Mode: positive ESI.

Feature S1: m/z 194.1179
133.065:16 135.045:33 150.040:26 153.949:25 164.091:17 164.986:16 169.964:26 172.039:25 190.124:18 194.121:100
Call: Losses from the precursor: C3H9N to 135.045. No formula scored well. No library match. Retention time: 204 s.

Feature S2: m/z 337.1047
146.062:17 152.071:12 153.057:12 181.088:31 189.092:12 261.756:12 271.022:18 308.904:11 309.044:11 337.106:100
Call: By mass alone: 152.071 C8H10NO2+. No formula scored well. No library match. Retention time: 192 s.

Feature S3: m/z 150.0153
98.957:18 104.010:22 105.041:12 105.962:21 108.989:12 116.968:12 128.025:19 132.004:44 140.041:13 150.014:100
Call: Losses from the precursor: CH2O2 to 104.010. No formula scored well. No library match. Retention time: 204 s.

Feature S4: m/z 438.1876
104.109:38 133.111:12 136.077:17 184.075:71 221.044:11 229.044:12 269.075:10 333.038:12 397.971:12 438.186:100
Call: By mass alone: 136.077 C8H10NO+. Often a marker: 136.077 (tyrosine immonium); isomers are possible. No formula scored well. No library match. Retention time: 203 s.

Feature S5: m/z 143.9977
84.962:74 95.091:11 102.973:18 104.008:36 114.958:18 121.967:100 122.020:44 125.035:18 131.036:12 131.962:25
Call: Likely inorganic or metal-containing ion. A better scan would help confirm this. Retention time: 207 s.

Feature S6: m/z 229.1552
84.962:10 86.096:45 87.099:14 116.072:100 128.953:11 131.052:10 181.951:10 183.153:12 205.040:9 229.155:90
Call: Ion formula C11H21N2O3+; adduct and structure open. Retention time: 207 s.

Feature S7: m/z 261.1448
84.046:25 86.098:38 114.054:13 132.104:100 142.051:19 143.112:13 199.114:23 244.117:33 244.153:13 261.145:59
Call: Losses from the precursor: C5H7NO3 to 132.104. Ion formula C11H21N2O5+; adduct and structure open. Much of the strong signal is not assigned to this ion. Retention time: 191 s.

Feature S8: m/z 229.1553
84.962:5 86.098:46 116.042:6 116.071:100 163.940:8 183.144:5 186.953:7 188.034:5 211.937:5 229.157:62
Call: Tentatively H-Ile-Pro-OH, CCC(C)C(N)C(=O)N1CCCC1C(=O)O or a related isomer (C11H20N2O3, [M+H]+). Likely class: Carboxylic acids and derivatives. Retention time: 208 s.
Ranked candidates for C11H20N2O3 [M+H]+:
H-Ile-Pro-OH, CCC(C)C(N)C(=O)N1CCCC1C(=O)O 0.23
Leucylproline, CC(C)CC(N)C(=O)N1CCCC1C(=O)O 0.10
not listed 0.67

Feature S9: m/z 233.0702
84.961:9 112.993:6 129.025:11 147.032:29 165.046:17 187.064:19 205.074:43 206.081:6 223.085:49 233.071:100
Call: Likely calcium adduct ion: CaC9H16NO2Na+. Retention time: 214 s.

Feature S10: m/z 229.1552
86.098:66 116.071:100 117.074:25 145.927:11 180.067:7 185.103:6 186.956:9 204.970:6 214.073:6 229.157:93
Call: Ion formula C11H21N2O3+; adduct and structure open. A better scan would help confirm this. Retention time: 196 s.

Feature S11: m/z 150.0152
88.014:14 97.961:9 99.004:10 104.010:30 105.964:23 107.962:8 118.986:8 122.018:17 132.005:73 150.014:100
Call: Losses from the precursor: H2O to 132.005, CH2O2 to 104.010. No formula scored well. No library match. Retention time: 203 s.

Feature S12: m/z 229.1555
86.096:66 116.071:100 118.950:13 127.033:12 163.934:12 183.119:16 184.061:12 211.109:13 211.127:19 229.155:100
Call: C11H21N2O3+; most likely C11H20N2O3 as [M+H]+. No structure assigned. Likely class: Carboxylic acids and derivatives. A better scan would help confirm this. Retention time: 197 s.
Ranked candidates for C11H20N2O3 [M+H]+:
H-Ile-Pro-OH, CCC(C)C(N)C(=O)N1CCCC1C(=O)O 0.12
Leucylproline, CC(C)CC(N)C(=O)N1CCCC1C(=O)O 0.03
not listed 0.85

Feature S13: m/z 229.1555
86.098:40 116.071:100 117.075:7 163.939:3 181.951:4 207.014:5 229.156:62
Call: C11H21N2O3+; most likely C11H20N2O3 as [M+H]+. No structure assigned. Likely class: Carboxylic acids and derivatives. A better scan would help confirm this. Retention time: 215 s.
Ranked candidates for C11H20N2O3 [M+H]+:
H-Ile-Pro-OH, CCC(C)C(N)C(=O)N1CCCC1C(=O)O 0.12
Leucylproline, CC(C)CC(N)C(=O)N1CCCC1C(=O)O 0.07
not listed 0.81

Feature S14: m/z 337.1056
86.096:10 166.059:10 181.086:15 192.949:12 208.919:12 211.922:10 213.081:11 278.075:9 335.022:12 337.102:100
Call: By mass alone: 86.096 C5H12N+. Often a marker: 86.096 (leucine or isoleucine immonium); isomers are possible. No formula scored well. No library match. Retention time: 194 s.

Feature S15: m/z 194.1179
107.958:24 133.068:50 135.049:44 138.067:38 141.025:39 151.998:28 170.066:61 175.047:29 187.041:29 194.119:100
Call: Tentative composition C11H16NO2+. Much of the strong signal is not assigned to this ion. Retention time: 205 s.

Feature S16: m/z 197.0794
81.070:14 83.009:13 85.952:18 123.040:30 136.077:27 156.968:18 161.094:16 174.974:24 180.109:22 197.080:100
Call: By mass alone: 81.070 C6H9+. No formula scored well. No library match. Retention time: 193 s.

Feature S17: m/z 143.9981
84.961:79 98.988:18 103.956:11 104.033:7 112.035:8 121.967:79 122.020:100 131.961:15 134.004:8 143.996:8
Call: Likely inorganic or metal-containing ion. A better scan would help confirm this. Retention time: 208 s.

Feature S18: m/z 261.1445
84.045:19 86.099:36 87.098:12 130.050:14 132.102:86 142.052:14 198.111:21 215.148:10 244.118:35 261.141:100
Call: Losses from the precursor: C5H7NO3 to 132.102. By mass alone: 130.050 C5H8NO3+, 84.045 C4H6NO+. Often a marker: 84.045 (glutamate or glutamine fragment); isomers are possible. No formula scored well. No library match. Retention time: 194 s.

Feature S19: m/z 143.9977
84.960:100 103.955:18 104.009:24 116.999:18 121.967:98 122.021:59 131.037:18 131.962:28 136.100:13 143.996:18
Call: Likely inorganic or metal-containing ion. Retention time: 209 s.

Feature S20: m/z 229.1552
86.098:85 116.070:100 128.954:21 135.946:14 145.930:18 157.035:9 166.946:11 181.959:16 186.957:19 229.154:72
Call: By mass alone: 116.070 C5H10NO2+. No formula scored well. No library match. Retention time: 193 s.

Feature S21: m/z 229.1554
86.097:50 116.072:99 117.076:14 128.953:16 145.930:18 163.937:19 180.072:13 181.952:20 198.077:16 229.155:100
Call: C11H21N2O3+; most likely C11H20N2O3 as [M+H]+. No structure assigned. Likely class: Carboxylic acids and derivatives. Retention time: 194 s.
Ranked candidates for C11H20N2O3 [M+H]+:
H-Ile-Pro-OH, CCC(C)C(N)C(=O)N1CCCC1C(=O)O 0.06
Leucylproline, CC(C)CC(N)C(=O)N1CCCC1C(=O)O 0.05
not listed 0.89

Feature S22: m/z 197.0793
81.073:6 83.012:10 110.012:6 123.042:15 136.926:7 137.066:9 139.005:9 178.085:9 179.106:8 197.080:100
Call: Tentative composition C8H14NaO4+. The call may need more than this one scan. Retention time: 205 s.

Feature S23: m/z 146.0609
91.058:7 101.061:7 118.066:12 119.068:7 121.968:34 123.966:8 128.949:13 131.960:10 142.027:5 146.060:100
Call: Losses from the precursor: CO to 118.066. Tentative composition C9H8NO+. A better scan would help confirm this. Retention time: 193 s.

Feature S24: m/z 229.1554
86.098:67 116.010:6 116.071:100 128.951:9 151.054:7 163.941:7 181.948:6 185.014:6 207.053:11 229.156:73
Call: C11H21N2O3+; most likely C11H20N2O3 as [M+H]+. No structure assigned. Likely class: Carboxylic acids and derivatives. Retention time: 209 s.
Ranked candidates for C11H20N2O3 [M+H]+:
H-Ile-Pro-OH, CCC(C)C(N)C(=O)N1CCCC1C(=O)O 0.10
Leucylproline, CC(C)CC(N)C(=O)N1CCCC1C(=O)O 0.09
not listed 0.81

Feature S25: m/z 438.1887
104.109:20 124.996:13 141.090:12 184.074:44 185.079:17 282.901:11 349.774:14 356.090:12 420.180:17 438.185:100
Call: Losses from the precursor: H2O to 420.180. No formula scored well. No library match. Retention time: 200 s.

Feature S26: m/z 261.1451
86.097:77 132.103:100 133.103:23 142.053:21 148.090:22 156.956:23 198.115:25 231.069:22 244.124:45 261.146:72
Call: Losses from the precursor: C5H7NO3 to 132.103. Tentatively gamma-Glutamylleucine, CC(C)CC(NC(=O)CCC(N)C(=O)O)C(=O)O or a related isomer (C11H20N2O5, [M+H]+). Much of the strong signal is not assigned to this ion. Retention time: 192 s.

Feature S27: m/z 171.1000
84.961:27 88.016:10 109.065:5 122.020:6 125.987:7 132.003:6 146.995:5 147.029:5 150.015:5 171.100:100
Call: No formula scored well. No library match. Retention time: 207 s.

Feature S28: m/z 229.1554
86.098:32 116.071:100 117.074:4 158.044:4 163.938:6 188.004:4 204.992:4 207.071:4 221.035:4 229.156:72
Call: C11H21N2O3+; most likely C11H20N2O3 as [M+H]+. No structure assigned. Likely class: Carboxylic acids and derivatives. A better scan would help confirm this. Retention time: 214 s.
Ranked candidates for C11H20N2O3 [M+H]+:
H-Ile-Pro-OH, CCC(C)C(N)C(=O)N1CCCC1C(=O)O 0.12
Leucylproline, CC(C)CC(N)C(=O)N1CCCC1C(=O)O 0.07
not listed 0.81

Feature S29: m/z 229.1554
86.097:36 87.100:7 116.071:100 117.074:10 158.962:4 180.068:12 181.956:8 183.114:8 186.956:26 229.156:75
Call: C11H21N2O3+; most likely C11H20N2O3 as [M+H]+. No structure assigned. Likely class: Carboxylic acids and derivatives. Retention time: 195 s.
Ranked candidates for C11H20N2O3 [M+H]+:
H-Ile-Pro-OH, CCC(C)C(N)C(=O)N1CCCC1C(=O)O 0.14
Leucylproline, CC(C)CC(N)C(=O)N1CCCC1C(=O)O 0.04
not listed 0.82

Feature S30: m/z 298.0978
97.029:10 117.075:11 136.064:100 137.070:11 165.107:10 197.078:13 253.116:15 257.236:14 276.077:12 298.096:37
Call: [M+H]+ of C11H15N5O3S; best candidate, uncertain: 5'-methylthioadenosine, CSCC1OC(n2cnc3c(N)ncnc32)C(O)C1O. Retention time: 196 s.
Ranked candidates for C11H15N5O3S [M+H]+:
5'-methylthioadenosine, CSCC1OC(n2cnc3c(N)ncnc32)C(O)C1O 0.51
not listed 0.49

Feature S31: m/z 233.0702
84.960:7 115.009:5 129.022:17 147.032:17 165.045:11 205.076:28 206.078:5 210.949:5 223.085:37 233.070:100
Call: Likely calcium adduct ion: CaC9H16NO2Na+. Retention time: 212 s.

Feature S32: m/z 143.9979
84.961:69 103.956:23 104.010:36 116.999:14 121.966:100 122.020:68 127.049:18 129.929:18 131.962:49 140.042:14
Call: Likely inorganic or metal-containing ion. A better scan would help confirm this. Retention time: 206 s.

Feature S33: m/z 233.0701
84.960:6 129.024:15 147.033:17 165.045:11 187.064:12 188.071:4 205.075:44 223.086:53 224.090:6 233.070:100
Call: Likely calcium adduct ion: CaC9H16NO2Na+. Retention time: 211 s.

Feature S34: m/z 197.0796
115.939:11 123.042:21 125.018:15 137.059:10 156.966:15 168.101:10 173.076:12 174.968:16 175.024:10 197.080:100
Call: Losses from the precursor: C2H4O2 to 137.059. No formula scored well. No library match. Retention time: 203 s.

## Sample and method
Species: Mus musculus
MS platform: maXis 4G
Preparation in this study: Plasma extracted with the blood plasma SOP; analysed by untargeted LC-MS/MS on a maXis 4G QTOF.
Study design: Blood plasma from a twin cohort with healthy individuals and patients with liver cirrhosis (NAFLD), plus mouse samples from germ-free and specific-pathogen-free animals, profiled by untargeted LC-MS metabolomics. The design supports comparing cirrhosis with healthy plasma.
Group: germ-free mouse
Data set: Nobel twin study blood plasma
Tags: blood, serum, twins, NAFLD, Cirrhosis
